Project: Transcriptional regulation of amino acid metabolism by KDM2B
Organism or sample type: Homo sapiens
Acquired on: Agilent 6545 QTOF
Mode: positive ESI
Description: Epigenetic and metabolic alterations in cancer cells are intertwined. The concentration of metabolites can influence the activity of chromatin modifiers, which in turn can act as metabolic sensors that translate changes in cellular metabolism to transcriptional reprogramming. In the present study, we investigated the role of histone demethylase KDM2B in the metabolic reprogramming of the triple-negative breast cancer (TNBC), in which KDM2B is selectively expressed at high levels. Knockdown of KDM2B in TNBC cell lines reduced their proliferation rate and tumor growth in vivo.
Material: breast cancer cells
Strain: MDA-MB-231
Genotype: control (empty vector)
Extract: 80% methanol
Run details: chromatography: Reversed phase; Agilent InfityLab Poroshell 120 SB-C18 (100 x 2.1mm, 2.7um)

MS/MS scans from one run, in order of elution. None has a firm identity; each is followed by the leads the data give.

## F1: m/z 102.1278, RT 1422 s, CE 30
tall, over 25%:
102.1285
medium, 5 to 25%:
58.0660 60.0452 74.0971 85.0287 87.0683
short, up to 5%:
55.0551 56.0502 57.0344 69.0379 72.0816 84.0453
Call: C6H16N+; most likely C6H15N as [M+H]+. No structure assigned.

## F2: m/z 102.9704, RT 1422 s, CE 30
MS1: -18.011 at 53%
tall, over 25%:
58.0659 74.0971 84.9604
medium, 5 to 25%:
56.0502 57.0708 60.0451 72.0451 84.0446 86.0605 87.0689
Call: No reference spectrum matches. No formula scored well. Mass differences fit H2O to 84.9604.

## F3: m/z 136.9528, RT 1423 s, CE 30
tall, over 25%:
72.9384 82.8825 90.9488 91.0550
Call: Likely inorganic or metal-containing ion. This scan alone may not settle the call. Confidence 0.78.

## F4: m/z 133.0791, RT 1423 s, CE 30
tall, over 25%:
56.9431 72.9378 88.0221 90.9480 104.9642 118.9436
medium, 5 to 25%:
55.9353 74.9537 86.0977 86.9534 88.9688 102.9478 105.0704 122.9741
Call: Ion formula probably C5H13N2S+. Much of the strong signal is not assigned to this ion.

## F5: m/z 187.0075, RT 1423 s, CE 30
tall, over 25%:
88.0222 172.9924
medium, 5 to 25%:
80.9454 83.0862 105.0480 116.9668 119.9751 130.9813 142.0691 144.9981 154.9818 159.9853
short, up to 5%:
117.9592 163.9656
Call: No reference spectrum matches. No formula scored well. The spectrum may be mixed.

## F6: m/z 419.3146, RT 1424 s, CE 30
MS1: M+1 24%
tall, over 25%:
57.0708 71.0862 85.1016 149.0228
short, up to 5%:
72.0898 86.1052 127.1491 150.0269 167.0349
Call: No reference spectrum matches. No formula scored well. Small ions: 85.1016 C6H13+, 71.0862 C5H11+.

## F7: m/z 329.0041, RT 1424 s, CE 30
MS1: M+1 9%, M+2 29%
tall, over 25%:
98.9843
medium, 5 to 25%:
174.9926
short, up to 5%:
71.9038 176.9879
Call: Ion formula probably C9H19Cl3O4P+. The selected precursor is its M+2 isotope peak. Confidence 0.78.

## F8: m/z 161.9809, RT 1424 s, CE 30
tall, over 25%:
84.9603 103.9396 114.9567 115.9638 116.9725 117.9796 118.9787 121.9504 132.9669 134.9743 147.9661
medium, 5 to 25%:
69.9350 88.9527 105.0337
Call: Likely inorganic or metal-containing ion. Confidence 0.80.
